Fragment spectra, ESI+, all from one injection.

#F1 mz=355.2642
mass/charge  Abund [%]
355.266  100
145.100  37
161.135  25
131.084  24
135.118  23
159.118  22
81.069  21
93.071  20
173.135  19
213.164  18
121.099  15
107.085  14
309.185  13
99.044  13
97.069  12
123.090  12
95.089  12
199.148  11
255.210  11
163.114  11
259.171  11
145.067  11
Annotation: Tentative composition C24H35O2+. RT = 3.6 min

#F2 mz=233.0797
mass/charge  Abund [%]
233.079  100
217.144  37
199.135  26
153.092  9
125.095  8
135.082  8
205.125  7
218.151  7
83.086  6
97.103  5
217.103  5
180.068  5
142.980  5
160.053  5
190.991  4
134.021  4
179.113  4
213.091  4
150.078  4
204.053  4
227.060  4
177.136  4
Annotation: Tentative composition C11H14NaO4+. A better scan would help confirm this. RT = 3.7 min

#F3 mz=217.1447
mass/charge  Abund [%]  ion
125.097  100  C8H13O+ (C3H8O3 lost)
217.145  83  precursor
97.101  48  C7H13+ (C4H8O4 lost)
199.135  38
153.092  37  C9H13O2+ (C2H8O2 lost)
171.139  24  C10H19O2+ (CH2O2 lost)
135.082  23  C9H11O+ (C2H10O3 lost)
107.085  20  C8H11+ (C3H10O4 lost)
171.101  19
189.113  15  C9H17O4+ (C2H4 lost)
126.100  13
83.085  12  C6H11+ (C5H10O4 lost)
79.053  7
173.116  5
154.096  4
81.069  4  C6H9+ (C5H12O4 lost)
Annotation: Ion C11H21O4+, likely [M+H]+ of C11H20O4; structure open. A better scan would help confirm this. RT = 3.7 min.
Candidates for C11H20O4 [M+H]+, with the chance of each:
azelaic acid monoethyl ester, CCOC(=O)CCCCCCCC(=O)O 0.13
not listed 0.87

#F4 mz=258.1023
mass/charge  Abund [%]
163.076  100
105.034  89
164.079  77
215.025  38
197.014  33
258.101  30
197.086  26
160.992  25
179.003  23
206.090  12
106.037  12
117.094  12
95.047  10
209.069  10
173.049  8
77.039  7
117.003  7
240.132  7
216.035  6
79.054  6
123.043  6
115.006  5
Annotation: Probably not a sample metabolite as such: calcium adduct ion, CaC10H20NO4+. RT = 3.6 min

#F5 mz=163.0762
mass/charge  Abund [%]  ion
163.077  100  precursor
105.034  85  C7H5O+ (C3H6O lost)
106.036  8
77.039  6  C6H5+ (C4H6O2 lost)
Annotation: Composition C10H11O2+; not identified further. A better scan would help confirm this. RT = 3.5 min.
Candidates, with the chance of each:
Benzoylacetone, CC(=O)CC(=O)c1ccccc1 as [M+H]+ 0.30
2-hydroxypropyl benzoate, CC(O)COC(=O)c1ccccc1 as [M+H-H2O]+ 0.05
Allyl benzoate, C=CCOC(=O)c1ccccc1 as [M+H]+ 0.03
not listed 0.62

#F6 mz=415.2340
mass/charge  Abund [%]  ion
415.233  100
227.128  46  C12H19O4+ (C9H16O4 lost)
171.102  34  C9H15O3+
125.095  34
189.114  30  C9H17O4+
97.101  24  C7H13+
149.060  21  C9H9O2+
83.086  18  C6H11+
89.062  18
228.133  12
107.086  11  C8H11+
81.070  9  C6H9+
105.038  8
381.232  7
113.059  7  C6H9O2+
133.100  7
190.111  7
248.120  7
135.083  6
413.231  6
121.103  6
153.092  6  C9H13O2+
Annotation: Composition C21H35O8+; not identified further. A better scan would help confirm this. RT = 3.6 min

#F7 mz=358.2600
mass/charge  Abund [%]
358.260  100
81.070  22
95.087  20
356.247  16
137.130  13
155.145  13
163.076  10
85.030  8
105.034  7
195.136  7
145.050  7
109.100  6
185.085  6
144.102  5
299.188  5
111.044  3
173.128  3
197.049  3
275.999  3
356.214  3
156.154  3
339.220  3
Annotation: Tentative composition C19H36NO5+. A better scan would help confirm this. RT = 3.5 min

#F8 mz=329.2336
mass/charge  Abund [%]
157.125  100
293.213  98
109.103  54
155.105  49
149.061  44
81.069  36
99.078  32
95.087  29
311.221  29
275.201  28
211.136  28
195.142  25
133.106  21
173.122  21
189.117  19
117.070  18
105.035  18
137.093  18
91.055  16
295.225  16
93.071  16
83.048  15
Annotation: Composition C18H33O5+; not identified further. Much of the strong signal is not assigned to this ion. RT = 3.8 min

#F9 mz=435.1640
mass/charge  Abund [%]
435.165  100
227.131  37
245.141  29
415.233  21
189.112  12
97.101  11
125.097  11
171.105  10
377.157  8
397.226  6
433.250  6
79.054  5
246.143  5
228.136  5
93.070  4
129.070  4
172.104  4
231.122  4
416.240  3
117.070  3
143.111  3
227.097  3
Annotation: Tentative composition C20H28NaO9+. Another ion of the same compound would help confirm this. RT = 3.7 min

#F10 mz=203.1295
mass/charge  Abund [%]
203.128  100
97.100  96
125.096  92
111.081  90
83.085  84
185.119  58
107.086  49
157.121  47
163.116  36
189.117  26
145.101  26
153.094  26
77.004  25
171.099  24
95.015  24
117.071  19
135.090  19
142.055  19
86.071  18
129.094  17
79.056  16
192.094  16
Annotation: Tentative composition C10H19O4+. A better scan would help confirm this. RT = 3.4 min

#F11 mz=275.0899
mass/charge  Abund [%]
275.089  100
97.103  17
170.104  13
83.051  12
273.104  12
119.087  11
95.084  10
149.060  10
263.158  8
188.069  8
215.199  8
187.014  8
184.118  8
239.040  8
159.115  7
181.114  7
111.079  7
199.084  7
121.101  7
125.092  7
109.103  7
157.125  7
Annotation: Tentative composition C13H16NaO5+. Another ion of the same compound would help confirm this. RT = 3.7 min

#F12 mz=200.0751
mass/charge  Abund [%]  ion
155.017  100  C7H7O2S+ (C2H7N lost)
91.054  33  C7H7+ (C2H7NO2S lost)
119.061  32
200.077  28  precursor
109.065  18  C7H9O+ (C2H5NOS lost)
156.022  8
172.132  5
92.059  5
95.086  5  C7H11+ (C2H3NO2S lost)
124.054  4
Annotation: Composition C9H14NO2S+; not identified further. Class: Benzene and substituted derivatives. A better scan would help confirm this. RT = 3.5 min

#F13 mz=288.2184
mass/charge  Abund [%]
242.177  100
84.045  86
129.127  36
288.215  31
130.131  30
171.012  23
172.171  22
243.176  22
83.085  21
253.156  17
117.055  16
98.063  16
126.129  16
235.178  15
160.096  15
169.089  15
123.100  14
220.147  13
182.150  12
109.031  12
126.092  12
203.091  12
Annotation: Tentative composition C15H30NO4+. RT = 3.4 min

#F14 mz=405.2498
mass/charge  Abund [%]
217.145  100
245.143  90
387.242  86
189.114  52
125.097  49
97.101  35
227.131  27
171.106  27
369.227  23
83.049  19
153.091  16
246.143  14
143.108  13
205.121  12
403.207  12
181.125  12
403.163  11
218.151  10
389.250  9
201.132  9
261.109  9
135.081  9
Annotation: Tentative composition C20H37O8+. RT = 3.5 min

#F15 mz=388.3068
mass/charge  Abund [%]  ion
388.307  100  precursor
85.028  31  C4H5O2+
311.226  11
386.280  7
371.258  4
209.192  4
353.252  4
355.266  3
312.230  3
386.233  3
211.151  2
121.102  2  C9H13+
109.103  2
144.096  2
81.070  2  C6H9+
171.118  2  C13H15+
337.253  2
95.087  2  C7H11+
346.168  2
227.179  2
109.065  2  C7H9O+
159.118  2
Annotation: Tentative composition C21H42NO5+. RT = 3.8 min

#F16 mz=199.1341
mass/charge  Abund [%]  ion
125.097  100  C8H13O+ (C3H6O2 lost)
97.101  63  C7H13+ (C4H6O3 lost)
83.085  42
153.092  34  C9H13O2+ (C2H6O lost)
107.087  31  C8H11+ (C3H8O3 lost)
135.081  28  C9H11O+ (C2H8O2 lost)
93.071  14  C7H9+ (C4H10O3 lost)
136.085  12
97.085  11
131.967  9
189.983  9
117.067  8
119.052  8
95.083  8
101.099  8
180.142  8
137.095  8
191.063  7
115.070  7
163.149  7
192.913  7
171.139  7  C10H19O2+ (CO lost)
Annotation: Ion C11H19O3+, likely [M+H]+ of C11H18O3; structure open. RT = 3.7 min

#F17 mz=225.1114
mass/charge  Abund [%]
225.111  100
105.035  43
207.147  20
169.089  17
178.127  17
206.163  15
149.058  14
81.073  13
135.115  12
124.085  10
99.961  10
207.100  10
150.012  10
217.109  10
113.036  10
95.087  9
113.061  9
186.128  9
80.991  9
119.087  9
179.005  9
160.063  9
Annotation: Tentative composition C10H18NaO4+. Another ion of the same compound would help confirm this. RT = 3.4 min

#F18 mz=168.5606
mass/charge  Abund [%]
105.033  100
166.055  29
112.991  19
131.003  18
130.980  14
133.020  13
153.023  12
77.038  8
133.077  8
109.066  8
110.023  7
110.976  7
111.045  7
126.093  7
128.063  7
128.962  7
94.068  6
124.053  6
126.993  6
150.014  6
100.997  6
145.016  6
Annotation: No annotation. RT = 3.6 min

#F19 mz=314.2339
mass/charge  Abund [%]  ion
314.233  100  precursor
85.029  95  C4H5O2+
149.061  36  C9H9O2+ (C8H23NO2 lost)
255.161  14
105.034  10  C7H5O+
312.227  7
209.116  5
144.104  5
125.097  4  C8H13O+ (C9H19NO3 lost)
295.167  4
153.128  4  C10H17O+ (C7H15NO3 lost)
256.164  4
212.148  4
91.054  4  C7H7+
Annotation: Composition C17H32NO4+; not identified further. A better scan would help confirm this. RT = 3.5 min

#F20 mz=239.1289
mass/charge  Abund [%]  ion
163.077  100  C10H11O2+ (C3H8O2 lost)
105.034  87  C7H5O+ (C6H14O3 lost)
164.082  12
196.135  9
194.119  9
106.038  7
77.039  6  C6H5+ (C7H14O4 lost)
138.057  5
Annotation: Ion C13H19O4+, likely [M+H]+ of C13H18O4; structure open. A better scan would help confirm this. RT = 3.5 min

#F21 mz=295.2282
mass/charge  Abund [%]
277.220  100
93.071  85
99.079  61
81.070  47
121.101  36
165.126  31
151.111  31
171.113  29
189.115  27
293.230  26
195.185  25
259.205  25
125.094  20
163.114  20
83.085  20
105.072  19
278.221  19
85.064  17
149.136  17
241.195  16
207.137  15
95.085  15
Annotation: Composition C18H31O3+; not identified further. RT = 3.5 min

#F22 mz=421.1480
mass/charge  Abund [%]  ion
421.148  100  precursor
227.131  34
231.123  34  C11H19O5+ (C8H7NaO4 lost)
401.220  33
213.114  31  C11H17O4+
83.086  24  C6H11+
157.087  21  C8H13O3+
245.139  19  C12H21O5+ (C7H5NaO4 lost)
189.113  17  C9H17O4+
97.102  15  C7H13+
383.207  11
111.079  11  C5H12NaO+
419.246  10
402.229  9
175.095  8
232.130  7
125.096  7  C8H13O+
171.100  7  C7H16NaO3+
222.058  6
245.110  6
225.114  5
121.068  5
Annotation: Tentative composition C19H26NaO9+. Another ion of the same compound would help confirm this. RT = 3.5 min

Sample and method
Organism or sample type: Homo sapiens
Instrument: maXis
Study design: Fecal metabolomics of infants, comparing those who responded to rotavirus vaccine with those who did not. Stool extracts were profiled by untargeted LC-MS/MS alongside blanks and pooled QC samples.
Run details: cesarean delivery: No; material: stool; clinical group: rotavirus vaccine responder; extract: 90% ethanol; treatment: antibiotic use: <1 month
Title: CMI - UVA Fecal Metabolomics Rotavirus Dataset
Keywords: CMI, GNPS, Fecal, Metabolomics
